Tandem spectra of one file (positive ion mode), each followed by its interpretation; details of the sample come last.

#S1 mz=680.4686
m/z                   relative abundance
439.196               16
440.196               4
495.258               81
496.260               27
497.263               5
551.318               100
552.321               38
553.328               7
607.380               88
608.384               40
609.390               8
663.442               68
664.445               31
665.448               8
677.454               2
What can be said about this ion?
Best ion formula, uncertain: C42H67NO4P+. Eluted at 709 s.

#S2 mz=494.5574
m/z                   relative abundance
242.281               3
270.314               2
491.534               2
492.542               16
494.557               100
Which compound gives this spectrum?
Best ion formula, uncertain: C34H72N+. This scan alone may not settle the call. Eluted at 714 s.

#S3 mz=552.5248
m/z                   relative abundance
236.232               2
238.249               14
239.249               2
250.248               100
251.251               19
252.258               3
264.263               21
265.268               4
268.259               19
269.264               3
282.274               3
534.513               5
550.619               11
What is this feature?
Best ion formula, uncertain: C35H70NO3+. This scan alone may not settle the call. Some main peaks are unassigned, so the spectrum may be mixed. Eluted at 705 s.

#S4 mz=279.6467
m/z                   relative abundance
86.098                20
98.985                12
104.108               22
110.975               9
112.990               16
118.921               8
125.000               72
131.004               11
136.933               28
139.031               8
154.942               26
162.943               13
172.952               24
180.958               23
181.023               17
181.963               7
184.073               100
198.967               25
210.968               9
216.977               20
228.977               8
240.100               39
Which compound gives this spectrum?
No confident formula. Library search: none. Eluted at 794 s.

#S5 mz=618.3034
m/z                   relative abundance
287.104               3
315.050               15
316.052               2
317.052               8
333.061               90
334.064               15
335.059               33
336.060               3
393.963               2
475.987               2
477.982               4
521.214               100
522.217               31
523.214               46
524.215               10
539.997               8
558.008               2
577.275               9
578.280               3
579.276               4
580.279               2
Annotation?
Tentative formulas, best first: C36H44NO8+ (85% of fragment height). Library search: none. Eluted at 675 s.

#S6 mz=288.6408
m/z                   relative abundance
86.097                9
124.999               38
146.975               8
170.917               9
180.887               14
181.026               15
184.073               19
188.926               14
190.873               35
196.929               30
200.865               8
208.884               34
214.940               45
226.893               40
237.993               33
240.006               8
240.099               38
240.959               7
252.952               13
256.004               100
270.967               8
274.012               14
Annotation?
Low-mass fragments fit 86.097 C5H12N+. No confident formula. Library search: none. Eluted at 798 s.

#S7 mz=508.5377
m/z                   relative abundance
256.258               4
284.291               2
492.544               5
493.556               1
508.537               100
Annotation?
Best ion formula, uncertain: C34H70NO+. This scan alone may not settle the call. Eluted at 719 s.

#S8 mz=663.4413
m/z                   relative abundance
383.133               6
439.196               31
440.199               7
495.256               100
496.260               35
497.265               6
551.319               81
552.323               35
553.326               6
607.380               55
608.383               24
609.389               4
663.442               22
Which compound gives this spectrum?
Best ion formula, uncertain: C42H64O4P+. This scan alone may not settle the call. Some main peaks are unassigned, so the spectrum may be mixed. Eluted at 709 s.

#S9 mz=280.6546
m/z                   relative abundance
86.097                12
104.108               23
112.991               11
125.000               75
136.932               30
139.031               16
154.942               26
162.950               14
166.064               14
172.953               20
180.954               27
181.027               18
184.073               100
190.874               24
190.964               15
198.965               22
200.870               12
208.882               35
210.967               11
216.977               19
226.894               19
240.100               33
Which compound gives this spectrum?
No confident formula. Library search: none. Eluted at 796 s.

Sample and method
Source given for the study: food metagenome
Instrument: maXis
Extract: ethanol-water (19:1)
Method: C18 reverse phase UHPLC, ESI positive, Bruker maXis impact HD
Material: Beef_shortribs_cooked_NS_as_to_fat_eaten
Setting: solid material, frozen
Data set: GFOP - Food - Beverage - Data set 1
